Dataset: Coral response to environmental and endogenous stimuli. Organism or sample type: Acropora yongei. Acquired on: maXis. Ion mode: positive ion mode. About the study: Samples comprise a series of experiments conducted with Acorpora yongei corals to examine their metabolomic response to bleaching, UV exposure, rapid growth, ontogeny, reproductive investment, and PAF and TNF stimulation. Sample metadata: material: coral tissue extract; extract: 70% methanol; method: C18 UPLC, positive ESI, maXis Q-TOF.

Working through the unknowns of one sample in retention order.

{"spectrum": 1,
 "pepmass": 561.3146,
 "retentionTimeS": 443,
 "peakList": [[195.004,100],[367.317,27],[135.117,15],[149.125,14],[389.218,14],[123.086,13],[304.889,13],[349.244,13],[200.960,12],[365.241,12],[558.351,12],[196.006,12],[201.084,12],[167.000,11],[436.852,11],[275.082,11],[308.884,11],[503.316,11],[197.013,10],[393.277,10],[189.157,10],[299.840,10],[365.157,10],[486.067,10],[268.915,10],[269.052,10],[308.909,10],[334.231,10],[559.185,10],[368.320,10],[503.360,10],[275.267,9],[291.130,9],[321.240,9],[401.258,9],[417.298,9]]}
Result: Ion formula probably C26H51NaO9P+.
Annotated peaks: 135.117 C10H15+

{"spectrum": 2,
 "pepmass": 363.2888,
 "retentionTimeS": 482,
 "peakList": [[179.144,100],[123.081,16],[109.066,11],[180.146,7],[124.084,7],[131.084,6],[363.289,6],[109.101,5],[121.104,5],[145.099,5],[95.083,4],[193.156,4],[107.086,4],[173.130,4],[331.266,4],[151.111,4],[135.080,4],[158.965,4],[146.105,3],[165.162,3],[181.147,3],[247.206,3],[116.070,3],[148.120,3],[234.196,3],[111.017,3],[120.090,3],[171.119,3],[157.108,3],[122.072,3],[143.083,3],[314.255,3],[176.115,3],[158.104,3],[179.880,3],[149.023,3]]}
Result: Ion formula probably C23H39O3+.
Ranked candidates for C23H38O3 [M+H]+: methyl 11-(3,4-dimethyl-5-pentylfuran-2-yl)undec-10-enoate, CCCCCc1oc(C=CCCCCCCCCC(=O)OC)c(C)c1C, p=0.12; CCCCCc1oc(C=CCCCCCCCCCC(=O)O)c(C)c1C (in silico), p=0.05; other, p=0.83
Annotated peaks: 107.086 C8H11+; 109.066 C7H9O+; 109.101 C8H13+; 123.081 C8H11O+; 131.084 C10H11+; 145.099 C11H13+; 179.144 C12H19O+; 331.266 C22H35O2+ (loss of CH4O); 363.289 C23H39O3+ (precursor)

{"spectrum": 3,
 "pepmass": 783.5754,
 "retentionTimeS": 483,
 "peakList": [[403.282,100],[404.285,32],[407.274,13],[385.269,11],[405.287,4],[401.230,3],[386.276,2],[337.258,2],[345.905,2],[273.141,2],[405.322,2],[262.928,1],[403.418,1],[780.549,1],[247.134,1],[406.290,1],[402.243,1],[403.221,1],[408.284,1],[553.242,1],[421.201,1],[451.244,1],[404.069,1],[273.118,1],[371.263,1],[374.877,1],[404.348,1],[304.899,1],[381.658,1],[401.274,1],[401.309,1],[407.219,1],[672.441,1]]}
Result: Ion formula probably C46H80NaO8+.

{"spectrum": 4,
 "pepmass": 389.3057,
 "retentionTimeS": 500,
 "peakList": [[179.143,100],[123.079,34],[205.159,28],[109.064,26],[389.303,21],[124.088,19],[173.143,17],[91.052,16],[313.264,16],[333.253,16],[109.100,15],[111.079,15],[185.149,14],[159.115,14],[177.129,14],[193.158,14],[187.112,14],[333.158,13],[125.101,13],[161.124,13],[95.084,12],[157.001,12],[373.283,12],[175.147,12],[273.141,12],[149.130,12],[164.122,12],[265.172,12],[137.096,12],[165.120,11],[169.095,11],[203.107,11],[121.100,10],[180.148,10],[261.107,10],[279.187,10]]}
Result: Ion formula probably C25H41O3+.
Annotated peaks: 91.052 C7H7+; 95.084 C7H11+; 109.064 C7H9O+; 109.100 C8H13+; 111.079 C7H11O+; 121.100 C9H13+; 123.079 C8H11O+; 137.096 C9H13O+; 175.147 C13H19+; 177.129 C12H17O+; 179.143 C12H19O+; 187.112 C13H15O+; 193.158 C13H21O+; 203.107 C13H15O2+; 205.159 C14H21O+; 389.303 C25H41O3+ (precursor)

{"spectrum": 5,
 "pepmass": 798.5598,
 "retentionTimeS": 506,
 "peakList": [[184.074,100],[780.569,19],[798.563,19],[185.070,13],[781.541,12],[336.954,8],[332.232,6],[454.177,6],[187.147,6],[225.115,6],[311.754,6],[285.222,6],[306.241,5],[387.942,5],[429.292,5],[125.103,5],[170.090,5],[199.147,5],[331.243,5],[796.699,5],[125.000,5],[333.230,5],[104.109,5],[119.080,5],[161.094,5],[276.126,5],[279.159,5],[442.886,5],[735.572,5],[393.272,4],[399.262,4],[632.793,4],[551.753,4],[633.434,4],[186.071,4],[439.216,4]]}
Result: Probably PC 36:4;O, C44H80NO9P, as [M+H]+.
Annotated peaks: 104.109 C5H14NO+; 125.000 C2H6O4P+; 187.147 C14H19+; 199.147 C15H19+; 276.126 C15H18NO4+; 279.159 C16H23O4+; 285.222 C20H29O+; 306.241 C19H32NO2+; 332.232 C17H35NO3P+; 781.541 C44H78O9P+ (loss of NH3); 798.563 C44H81NO9P+ (precursor)

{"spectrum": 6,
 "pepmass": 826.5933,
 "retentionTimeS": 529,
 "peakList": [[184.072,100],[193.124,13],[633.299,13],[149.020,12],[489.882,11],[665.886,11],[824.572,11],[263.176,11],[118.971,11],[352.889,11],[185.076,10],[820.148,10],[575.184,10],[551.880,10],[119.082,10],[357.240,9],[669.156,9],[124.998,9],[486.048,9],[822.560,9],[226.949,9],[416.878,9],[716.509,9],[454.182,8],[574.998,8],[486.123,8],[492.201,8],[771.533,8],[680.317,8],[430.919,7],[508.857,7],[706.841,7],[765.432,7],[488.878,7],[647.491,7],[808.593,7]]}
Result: Ion formula probably C46H85NO9P+.
Annotated peaks: 124.998 C2H6O4P+; 184.072 C5H15NO4P+; 193.124 C12H17O2+; 263.176 C13H28O3P+; 808.593 C46H83NO8P+ (loss of H2O)

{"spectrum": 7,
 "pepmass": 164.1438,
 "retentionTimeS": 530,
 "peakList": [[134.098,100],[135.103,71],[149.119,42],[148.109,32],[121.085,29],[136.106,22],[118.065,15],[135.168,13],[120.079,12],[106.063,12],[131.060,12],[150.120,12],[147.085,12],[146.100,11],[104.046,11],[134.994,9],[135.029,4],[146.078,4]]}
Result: C11H18N+; most likely C11H17N as [M+H]+. No structure assigned. This scan alone may not settle the call.
Annotated peaks: 106.063 C7H8N+ (loss of C4H10); 120.079 C8H10N+ (loss of C3H8); 134.098 C9H12N+ (loss of C2H6)

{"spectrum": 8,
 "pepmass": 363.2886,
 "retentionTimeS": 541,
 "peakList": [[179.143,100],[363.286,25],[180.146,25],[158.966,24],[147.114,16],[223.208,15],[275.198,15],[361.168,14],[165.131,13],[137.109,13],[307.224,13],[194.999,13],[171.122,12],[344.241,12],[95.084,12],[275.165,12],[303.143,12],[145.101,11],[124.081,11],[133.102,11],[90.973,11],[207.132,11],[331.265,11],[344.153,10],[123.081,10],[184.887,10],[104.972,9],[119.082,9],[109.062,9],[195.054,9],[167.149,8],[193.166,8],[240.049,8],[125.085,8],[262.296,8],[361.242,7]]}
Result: Ion formula probably C23H39O3+. This scan alone may not settle the call.

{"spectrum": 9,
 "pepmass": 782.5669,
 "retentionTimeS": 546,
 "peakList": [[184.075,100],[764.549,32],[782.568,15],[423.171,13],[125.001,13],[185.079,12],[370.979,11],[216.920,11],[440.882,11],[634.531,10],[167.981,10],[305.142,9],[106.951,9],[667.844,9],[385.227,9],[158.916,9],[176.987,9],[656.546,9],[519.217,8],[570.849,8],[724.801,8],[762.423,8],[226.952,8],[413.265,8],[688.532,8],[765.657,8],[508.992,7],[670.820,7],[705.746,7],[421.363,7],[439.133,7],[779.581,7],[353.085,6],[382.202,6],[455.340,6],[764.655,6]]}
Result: Probably PC 36:4, C44H80NO8P, as [M+H]+.
Annotated peaks: 125.001 C2H6O4P+; 688.532 C38H75NO7P+ (loss of C6H6O); 782.568 C44H81NO8P+ (precursor)

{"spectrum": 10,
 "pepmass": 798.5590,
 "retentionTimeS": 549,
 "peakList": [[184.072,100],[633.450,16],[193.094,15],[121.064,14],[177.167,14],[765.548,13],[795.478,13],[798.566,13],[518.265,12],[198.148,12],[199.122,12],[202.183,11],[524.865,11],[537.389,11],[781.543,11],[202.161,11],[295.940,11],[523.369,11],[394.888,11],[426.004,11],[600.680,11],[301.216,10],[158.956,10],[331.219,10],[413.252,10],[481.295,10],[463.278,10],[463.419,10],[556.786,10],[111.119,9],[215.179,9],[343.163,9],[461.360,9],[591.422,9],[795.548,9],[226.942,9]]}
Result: Ion formula probably C44H81NO9P+. This scan alone may not settle the call.
Annotated peaks: 121.064 C8H9O+; 184.072 C5H15NO4P+; 198.148 C11H20NO2+; 202.161 C14H20N+; 215.179 C16H23+; 301.216 C20H29O2+; 461.360 C29H49O4+; 463.419 C30H55O3+; 481.295 C23H46O8P+; 537.389 C28H58O7P+; 781.543 C44H78O9P+ (loss of NH3); 798.566 C44H81NO9P+ (precursor)

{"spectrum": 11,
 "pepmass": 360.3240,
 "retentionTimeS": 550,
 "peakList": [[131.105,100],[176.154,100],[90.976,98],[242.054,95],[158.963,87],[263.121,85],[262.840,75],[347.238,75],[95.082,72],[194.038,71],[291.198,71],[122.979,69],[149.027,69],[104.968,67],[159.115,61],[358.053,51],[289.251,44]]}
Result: Ion formula probably C22H43NNaO+. Another ion of the same compound would help confirm this. Some main peaks are unassigned, so the spectrum may be mixed.

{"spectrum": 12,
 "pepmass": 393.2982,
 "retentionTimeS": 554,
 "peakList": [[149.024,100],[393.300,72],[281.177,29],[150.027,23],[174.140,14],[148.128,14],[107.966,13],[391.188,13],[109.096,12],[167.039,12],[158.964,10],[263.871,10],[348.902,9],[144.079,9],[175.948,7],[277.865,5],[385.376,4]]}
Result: Ion formula probably C22H42NaO4+. This scan alone may not settle the call.

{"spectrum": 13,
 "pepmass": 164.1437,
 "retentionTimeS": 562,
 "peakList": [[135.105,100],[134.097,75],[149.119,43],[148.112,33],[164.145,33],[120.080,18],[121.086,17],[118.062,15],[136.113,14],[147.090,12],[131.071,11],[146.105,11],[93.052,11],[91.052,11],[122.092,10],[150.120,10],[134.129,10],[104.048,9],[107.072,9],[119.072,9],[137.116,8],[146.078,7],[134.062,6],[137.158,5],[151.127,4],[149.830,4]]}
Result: C11H18N+; most likely C11H17N as [M+H]+. No structure assigned.
Annotated peaks: 91.052 C7H7+ (loss of C4H11N); 120.080 C8H10N+ (loss of C3H8); 134.097 C9H12N+ (loss of C2H6); 136.113 C9H14N+ (loss of C2H4); 148.112 C10H14N+ (loss of CH4); 164.145 C11H18N+ (precursor)

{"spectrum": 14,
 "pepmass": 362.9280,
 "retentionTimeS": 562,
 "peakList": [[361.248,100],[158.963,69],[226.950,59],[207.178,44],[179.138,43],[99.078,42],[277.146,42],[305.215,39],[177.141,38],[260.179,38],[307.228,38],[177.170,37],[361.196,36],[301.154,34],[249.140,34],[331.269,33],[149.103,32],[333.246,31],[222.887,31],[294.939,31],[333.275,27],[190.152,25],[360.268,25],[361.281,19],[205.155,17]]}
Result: Reads as inorganic or metal-containing ion. This scan alone may not settle the call.

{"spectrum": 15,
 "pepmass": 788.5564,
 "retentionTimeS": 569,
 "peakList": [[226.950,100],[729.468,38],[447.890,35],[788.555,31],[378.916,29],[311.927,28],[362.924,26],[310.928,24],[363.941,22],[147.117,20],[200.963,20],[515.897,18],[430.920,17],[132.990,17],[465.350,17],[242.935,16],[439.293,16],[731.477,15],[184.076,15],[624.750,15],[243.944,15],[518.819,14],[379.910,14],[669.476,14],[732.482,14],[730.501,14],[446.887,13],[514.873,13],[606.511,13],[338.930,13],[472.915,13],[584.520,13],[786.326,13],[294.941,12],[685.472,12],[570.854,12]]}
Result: Ion formula probably C44H80NNaO7P+. Another ion of the same compound would help confirm this. Some main peaks are unassigned, so the spectrum may be mixed.

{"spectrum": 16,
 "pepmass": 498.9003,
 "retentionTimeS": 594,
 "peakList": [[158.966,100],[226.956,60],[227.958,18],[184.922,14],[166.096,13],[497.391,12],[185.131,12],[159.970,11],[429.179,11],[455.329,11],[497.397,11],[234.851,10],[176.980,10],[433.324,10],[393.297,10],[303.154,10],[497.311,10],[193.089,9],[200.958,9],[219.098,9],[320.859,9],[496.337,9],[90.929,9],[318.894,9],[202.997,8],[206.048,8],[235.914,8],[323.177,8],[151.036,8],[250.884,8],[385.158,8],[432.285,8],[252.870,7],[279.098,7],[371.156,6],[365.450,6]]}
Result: Reads as inorganic or metal-containing ion. This scan alone may not settle the call.
